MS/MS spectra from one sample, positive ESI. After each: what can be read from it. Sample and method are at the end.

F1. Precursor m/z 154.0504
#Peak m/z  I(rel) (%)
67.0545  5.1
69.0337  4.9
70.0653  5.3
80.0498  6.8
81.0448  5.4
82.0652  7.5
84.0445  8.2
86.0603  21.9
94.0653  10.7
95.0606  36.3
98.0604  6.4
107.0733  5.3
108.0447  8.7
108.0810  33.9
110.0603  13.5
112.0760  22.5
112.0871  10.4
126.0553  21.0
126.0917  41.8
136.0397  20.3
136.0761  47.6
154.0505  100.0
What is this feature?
C7H8NO3+; most likely C7H7NO3 as [M+H]+. No structure assigned. CE 40.

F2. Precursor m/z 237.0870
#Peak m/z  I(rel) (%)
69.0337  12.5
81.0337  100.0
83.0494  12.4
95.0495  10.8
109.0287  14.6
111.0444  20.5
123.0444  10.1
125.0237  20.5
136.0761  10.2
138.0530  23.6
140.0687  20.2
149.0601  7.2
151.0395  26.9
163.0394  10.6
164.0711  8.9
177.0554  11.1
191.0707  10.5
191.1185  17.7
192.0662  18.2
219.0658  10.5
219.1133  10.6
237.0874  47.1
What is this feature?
Mass differences fit CH3NO to 192.0662. Small ions: 151.0395 C8H7O3+, 136.0761 C8H10NO+, 125.0237 C6H5O3+, 123.0444 C7H7O2+, 111.0444 C6H7O2+, 109.0287 C6H5O2+, 95.0495 C6H7O+, 83.0494 C5H7O+, 81.0337 C5H5O+, 69.0337 C4H5O+. CE 30.

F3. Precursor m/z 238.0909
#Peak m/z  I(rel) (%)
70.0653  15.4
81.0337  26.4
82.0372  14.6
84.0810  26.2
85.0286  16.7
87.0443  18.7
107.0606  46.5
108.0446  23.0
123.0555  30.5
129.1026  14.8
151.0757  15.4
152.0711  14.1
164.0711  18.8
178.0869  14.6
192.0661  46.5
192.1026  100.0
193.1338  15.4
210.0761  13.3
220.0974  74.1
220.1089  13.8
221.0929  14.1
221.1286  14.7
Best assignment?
Small ions: 152.0711 C8H10NO2+, 108.0446 C6H6NO+, 87.0443 C4H7O2+, 85.0286 C4H5O2+, 84.0810 C5H10N+, 81.0337 C5H5O+, 70.0653 C4H8N+. CE 30.

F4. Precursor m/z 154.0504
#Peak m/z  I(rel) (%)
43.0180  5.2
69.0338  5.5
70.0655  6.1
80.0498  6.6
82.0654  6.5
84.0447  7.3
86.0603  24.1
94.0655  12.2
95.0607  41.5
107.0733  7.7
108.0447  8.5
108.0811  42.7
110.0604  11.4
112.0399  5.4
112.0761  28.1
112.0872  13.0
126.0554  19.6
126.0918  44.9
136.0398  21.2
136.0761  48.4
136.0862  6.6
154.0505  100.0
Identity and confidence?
C7H8NO3+; most likely C7H7NO3 as [M+H]+. No structure assigned. CE 40.

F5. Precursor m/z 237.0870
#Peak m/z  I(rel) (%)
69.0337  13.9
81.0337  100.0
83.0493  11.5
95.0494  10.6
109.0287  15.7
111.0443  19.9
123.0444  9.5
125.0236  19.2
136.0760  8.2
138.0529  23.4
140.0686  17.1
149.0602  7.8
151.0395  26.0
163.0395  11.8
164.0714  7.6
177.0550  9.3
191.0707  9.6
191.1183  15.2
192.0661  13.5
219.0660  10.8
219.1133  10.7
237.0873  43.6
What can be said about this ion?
Ion formula probably C11H13N2O4+. This spectrum alone may not be enough to confirm it. Confidence 0.50. CE 30.
Peaks:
- 69.0337: C4H5O+
- 81.0337: C5H5O+
- 83.0493: C5H7O+
- 95.0494: C6H7O+
- 109.0287: C6H5O2+
- 111.0443: C6H7O2+
- 123.0444: C7H7O2+
- 125.0236: C6H5O3+
- 136.0760: C8H10NO+
- 149.0602: C9H9O2+
- 151.0395: C8H7O3+
- 163.0395: C9H7O3+
- 164.0714: C9H10NO2+
- 177.0550: C10H9O3+
- 192.0661: C10H10NO3+
- 237.0873: precursor

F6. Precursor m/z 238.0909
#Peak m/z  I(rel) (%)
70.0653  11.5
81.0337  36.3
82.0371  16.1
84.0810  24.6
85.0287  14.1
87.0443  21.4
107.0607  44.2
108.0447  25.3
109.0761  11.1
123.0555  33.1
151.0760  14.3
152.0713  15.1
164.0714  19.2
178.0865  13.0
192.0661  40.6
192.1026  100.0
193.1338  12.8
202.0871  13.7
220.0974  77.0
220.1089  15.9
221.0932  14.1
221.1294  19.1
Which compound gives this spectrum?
Small ions: 152.0713 C8H10NO2+, 108.0447 C6H6NO+, 87.0443 C4H7O2+, 85.0287 C4H5O2+, 84.0810 C5H10N+, 81.0337 C5H5O+, 70.0653 C4H8N+. CE 30.

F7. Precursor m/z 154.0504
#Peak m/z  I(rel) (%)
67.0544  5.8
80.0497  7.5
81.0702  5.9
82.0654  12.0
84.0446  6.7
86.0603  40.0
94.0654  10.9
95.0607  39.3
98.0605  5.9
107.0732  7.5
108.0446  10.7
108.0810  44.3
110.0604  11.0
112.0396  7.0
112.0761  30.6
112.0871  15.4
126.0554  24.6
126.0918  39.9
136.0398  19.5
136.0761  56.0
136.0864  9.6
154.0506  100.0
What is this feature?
C7H8NO3+; most likely C7H7NO3 as [M+H]+. No structure assigned. CE 40.

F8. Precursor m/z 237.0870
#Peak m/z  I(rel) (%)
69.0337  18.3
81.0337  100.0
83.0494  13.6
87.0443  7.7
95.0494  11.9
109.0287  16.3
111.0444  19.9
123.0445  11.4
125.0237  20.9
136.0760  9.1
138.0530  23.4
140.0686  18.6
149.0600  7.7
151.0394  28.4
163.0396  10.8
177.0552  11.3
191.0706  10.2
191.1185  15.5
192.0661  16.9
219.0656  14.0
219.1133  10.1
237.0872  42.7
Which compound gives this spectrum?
Mass differences fit CH3NO to 192.0661. Small ions: 151.0394 C8H7O3+, 136.0760 C8H10NO+, 125.0237 C6H5O3+, 123.0445 C7H7O2+, 111.0444 C6H7O2+, 109.0287 C6H5O2+, 95.0494 C6H7O+, 87.0443 C4H7O2+, 83.0494 C5H7O+, 81.0337 C5H5O+, 69.0337 C4H5O+. CE 30.

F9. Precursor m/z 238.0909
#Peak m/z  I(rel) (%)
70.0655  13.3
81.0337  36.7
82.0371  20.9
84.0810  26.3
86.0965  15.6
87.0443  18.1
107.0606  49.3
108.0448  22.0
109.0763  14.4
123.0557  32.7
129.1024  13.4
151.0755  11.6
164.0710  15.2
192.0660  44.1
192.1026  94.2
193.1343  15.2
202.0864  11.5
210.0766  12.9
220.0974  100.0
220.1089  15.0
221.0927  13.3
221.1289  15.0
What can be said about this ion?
Small ions: 108.0448 C6H6NO+, 87.0443 C4H7O2+, 86.0965 C5H12N+, 84.0810 C5H10N+, 81.0337 C5H5O+, 70.0655 C4H8N+. CE 30.

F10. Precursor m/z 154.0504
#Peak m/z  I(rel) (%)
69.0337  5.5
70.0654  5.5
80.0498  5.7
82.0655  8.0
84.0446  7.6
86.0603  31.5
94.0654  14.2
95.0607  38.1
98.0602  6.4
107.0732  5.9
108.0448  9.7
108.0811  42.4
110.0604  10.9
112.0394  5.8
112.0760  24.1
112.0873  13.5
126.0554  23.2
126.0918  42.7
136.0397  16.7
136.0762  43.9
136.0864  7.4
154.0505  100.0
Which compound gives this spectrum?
C7H8NO3+; most likely C7H7NO3 as [M+H]+. No structure assigned. CE 40.

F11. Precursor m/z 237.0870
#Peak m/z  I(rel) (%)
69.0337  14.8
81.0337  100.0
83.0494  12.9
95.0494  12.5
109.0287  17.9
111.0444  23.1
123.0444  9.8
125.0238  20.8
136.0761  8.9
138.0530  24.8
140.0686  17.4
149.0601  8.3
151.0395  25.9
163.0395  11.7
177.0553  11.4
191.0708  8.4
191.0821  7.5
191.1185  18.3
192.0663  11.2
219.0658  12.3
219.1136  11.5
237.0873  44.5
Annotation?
Mass differences fit CH3NO to 192.0663. Small ions: 151.0395 C8H7O3+, 136.0761 C8H10NO+, 125.0238 C6H5O3+, 123.0444 C7H7O2+, 111.0444 C6H7O2+, 109.0287 C6H5O2+, 95.0494 C6H7O+, 83.0494 C5H7O+, 81.0337 C5H5O+, 69.0337 C4H5O+. CE 30.

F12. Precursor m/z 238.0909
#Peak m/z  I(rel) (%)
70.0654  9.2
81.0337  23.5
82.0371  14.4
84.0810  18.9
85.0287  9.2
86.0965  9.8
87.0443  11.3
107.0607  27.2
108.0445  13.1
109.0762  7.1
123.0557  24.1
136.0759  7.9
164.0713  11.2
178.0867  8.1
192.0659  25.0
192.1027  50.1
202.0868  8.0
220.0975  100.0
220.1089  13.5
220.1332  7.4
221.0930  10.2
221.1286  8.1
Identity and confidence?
Small ions: 87.0443 C4H7O2+, 86.0965 C5H12N+, 85.0287 C4H5O2+, 84.0810 C5H10N+, 81.0337 C5H5O+, 70.0654 C4H8N+. CE 30.

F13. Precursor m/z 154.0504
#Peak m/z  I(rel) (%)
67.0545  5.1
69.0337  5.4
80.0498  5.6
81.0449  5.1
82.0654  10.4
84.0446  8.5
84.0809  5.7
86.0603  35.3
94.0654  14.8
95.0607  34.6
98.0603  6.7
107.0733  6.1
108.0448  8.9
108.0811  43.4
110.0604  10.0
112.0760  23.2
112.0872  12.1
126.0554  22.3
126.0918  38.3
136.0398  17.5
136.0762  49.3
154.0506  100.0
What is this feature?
C7H8NO3+; most likely C7H7NO3 as [M+H]+. No structure assigned. CE 40.

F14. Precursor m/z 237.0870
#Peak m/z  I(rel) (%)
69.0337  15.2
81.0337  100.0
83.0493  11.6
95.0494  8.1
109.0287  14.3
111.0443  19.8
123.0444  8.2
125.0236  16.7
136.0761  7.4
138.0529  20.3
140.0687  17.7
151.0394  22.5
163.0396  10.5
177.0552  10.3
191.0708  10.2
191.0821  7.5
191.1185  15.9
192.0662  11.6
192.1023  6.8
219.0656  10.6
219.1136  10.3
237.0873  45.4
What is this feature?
Mass differences fit CH3NO to 192.0662. Small ions: 151.0394 C8H7O3+, 136.0761 C8H10NO+, 125.0236 C6H5O3+, 123.0444 C7H7O2+, 111.0443 C6H7O2+, 109.0287 C6H5O2+, 95.0494 C6H7O+, 83.0493 C5H7O+, 81.0337 C5H5O+, 69.0337 C4H5O+. CE 30.

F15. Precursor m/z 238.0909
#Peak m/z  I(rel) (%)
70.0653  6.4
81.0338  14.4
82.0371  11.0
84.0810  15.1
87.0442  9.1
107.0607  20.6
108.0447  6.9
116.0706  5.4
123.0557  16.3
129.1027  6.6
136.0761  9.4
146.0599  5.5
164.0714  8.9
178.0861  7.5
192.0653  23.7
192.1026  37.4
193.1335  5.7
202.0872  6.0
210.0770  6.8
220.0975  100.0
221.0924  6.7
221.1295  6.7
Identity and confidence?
Small ions: 136.0761 C8H10NO+, 108.0447 C6H6NO+, 87.0442 C4H7O2+, 84.0810 C5H10N+, 81.0338 C5H5O+, 70.0653 C4H8N+. CE 30.

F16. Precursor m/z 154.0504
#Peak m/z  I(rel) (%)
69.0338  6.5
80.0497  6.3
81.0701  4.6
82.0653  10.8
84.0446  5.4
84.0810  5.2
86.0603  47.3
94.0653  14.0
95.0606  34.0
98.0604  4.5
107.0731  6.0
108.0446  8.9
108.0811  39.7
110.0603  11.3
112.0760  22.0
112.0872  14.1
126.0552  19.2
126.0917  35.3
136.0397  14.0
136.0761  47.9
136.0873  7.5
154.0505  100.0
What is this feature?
C7H8NO3+; most likely C7H7NO3 as [M+H]+. No structure assigned. CE 40.

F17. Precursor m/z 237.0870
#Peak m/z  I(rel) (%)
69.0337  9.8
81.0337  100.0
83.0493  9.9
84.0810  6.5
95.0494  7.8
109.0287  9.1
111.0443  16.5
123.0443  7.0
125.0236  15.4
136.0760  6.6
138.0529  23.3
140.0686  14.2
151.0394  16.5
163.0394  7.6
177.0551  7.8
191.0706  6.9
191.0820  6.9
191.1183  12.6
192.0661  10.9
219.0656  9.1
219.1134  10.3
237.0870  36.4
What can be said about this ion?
Mass differences fit CH3NO to 192.0661. Small ions: 151.0394 C8H7O3+, 136.0760 C8H10NO+, 125.0236 C6H5O3+, 111.0443 C6H7O2+, 109.0287 C6H5O2+, 95.0494 C6H7O+, 84.0810 C5H10N+, 83.0493 C5H7O+, 81.0337 C5H5O+, 69.0337 C4H5O+. CE 30.

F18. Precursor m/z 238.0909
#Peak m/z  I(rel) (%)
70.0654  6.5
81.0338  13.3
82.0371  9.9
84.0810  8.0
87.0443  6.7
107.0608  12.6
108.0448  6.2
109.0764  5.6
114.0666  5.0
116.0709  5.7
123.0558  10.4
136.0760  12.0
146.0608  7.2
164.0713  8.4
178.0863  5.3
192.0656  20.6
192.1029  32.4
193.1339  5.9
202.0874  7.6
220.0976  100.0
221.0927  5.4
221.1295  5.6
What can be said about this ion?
Small ions: 136.0760 C8H10NO+, 116.0709 C5H10NO2+, 108.0448 C6H6NO+, 87.0443 C4H7O2+, 84.0810 C5H10N+, 81.0338 C5H5O+, 70.0654 C4H8N+. CE 30.

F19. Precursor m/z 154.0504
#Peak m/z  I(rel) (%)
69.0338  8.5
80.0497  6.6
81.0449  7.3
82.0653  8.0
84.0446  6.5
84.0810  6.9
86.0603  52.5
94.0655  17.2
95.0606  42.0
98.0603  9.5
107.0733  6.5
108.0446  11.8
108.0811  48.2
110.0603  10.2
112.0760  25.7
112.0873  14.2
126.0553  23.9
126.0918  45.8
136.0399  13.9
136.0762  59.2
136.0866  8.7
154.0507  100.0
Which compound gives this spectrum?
C7H8NO3+; most likely C7H7NO3 as [M+H]+. No structure assigned. CE 40.

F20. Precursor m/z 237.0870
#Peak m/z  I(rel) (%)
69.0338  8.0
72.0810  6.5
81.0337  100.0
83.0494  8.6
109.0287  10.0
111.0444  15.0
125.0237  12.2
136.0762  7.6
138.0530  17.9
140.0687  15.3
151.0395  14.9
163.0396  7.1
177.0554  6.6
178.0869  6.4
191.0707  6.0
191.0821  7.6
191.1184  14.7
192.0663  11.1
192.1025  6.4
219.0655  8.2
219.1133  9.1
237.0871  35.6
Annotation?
Mass differences fit CH3NO to 192.0663. Small ions: 151.0395 C8H7O3+, 136.0762 C8H10NO+, 125.0237 C6H5O3+, 111.0444 C6H7O2+, 109.0287 C6H5O2+, 83.0494 C5H7O+, 81.0337 C5H5O+, 72.0810 C4H10N+, 69.0338 C4H5O+. CE 30.

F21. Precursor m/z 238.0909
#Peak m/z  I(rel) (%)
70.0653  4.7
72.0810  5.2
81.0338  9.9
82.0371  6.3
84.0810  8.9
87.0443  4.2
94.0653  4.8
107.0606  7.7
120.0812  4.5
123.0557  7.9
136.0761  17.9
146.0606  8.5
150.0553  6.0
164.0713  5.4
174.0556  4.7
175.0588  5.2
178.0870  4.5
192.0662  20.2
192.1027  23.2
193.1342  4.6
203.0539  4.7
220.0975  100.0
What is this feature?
Small ions: 150.0553 C8H8NO2+, 146.0606 C9H8NO+, 136.0761 C8H10NO+, 84.0810 C5H10N+, 81.0338 C5H5O+, 72.0810 C4H10N+. CE 30.

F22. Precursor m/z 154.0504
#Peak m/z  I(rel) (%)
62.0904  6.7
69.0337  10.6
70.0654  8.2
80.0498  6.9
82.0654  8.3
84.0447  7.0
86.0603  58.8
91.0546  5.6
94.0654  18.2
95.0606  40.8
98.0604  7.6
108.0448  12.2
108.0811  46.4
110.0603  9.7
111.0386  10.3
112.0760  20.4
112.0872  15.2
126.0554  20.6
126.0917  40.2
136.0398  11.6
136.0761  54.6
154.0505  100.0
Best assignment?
C7H8NO3+; most likely C7H7NO3 as [M+H]+. No structure assigned. CE 40.

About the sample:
MS platform: Thermo Orbitrap Exploris 480
Run details: extract: 50% methanol, C18 solid phase extraction; clinical group: ME/CFS patient; material: feces; condition: MECFS; chromatography: Reversed phase; CORTECS UPLC T3 (50 x 2.1mm, 1.6um)
Dataset: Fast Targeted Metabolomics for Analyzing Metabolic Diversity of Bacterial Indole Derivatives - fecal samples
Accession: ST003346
